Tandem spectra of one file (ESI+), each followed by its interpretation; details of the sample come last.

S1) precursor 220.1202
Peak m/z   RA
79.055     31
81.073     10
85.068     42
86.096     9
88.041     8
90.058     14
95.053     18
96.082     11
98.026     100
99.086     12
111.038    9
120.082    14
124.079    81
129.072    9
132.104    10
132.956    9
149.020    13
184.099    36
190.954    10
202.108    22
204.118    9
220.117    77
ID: Best ion formula, uncertain: C9H18NO5+. Much of the strong signal is not assigned to this ion. RT 105 s.

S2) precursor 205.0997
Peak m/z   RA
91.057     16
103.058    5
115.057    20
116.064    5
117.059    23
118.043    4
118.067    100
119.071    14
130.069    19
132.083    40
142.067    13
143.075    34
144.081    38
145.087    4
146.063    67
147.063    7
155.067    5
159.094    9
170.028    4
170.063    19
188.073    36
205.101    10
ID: Likely formula C11H12N2O2 ([M+H]+, ion C11H13N2O2+). Much of the strong signal is not assigned to this ion. RT 108 s.

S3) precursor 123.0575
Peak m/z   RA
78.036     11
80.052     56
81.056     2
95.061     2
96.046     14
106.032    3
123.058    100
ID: Losses from the precursor: HCN to 96.046, HNCO to 80.052, CH3NO to 78.036. By mass alone: 96.046 C5H6NO+. RT 134 s.

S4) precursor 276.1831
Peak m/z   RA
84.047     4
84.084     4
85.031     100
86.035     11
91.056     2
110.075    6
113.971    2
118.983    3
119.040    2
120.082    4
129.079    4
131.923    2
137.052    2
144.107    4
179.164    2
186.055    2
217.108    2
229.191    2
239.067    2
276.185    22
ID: The ion is C13H26NO5+. This scan alone may not settle the call. Much of the strong signal is not assigned to this ion. RT 135 s.

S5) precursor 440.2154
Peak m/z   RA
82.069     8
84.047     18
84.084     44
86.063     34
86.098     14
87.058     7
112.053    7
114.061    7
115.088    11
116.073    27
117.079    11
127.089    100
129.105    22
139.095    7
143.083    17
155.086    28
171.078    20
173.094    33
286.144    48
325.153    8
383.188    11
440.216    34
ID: Best ion formula, uncertain: C19H30N5O7+. This scan alone may not settle the call. Much of the strong signal is not assigned to this ion. RT 135 s.

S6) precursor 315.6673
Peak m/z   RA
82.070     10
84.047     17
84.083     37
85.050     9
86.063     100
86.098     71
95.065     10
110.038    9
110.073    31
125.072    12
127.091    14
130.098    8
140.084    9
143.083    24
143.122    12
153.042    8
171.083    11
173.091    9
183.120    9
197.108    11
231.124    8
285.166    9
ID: Not annotated. RT 136 s.

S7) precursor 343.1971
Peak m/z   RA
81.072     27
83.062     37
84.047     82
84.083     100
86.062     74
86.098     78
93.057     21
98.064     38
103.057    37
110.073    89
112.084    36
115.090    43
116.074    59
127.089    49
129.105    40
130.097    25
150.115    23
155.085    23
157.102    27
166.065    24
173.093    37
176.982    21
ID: Best ion formula, uncertain: C15H27N4O5+. The call may need more than this one scan. RT 139 s.

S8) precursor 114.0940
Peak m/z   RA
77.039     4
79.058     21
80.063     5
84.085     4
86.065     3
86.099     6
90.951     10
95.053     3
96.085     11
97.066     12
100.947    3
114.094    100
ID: Losses from the precursor: NH3 to 97.066, CO to 86.099, H2O + NH3 to 79.058. By mass alone: 97.066 C6H9O+. RT 139 s.

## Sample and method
Species: Mus musculus
MS platform: maXis
Study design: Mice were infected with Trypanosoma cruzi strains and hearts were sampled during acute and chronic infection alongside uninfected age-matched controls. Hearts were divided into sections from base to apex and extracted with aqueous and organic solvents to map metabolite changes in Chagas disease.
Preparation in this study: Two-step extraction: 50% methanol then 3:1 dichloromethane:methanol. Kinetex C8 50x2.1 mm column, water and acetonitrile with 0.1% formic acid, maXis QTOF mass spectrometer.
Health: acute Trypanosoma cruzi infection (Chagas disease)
Material: heart tissue
Project: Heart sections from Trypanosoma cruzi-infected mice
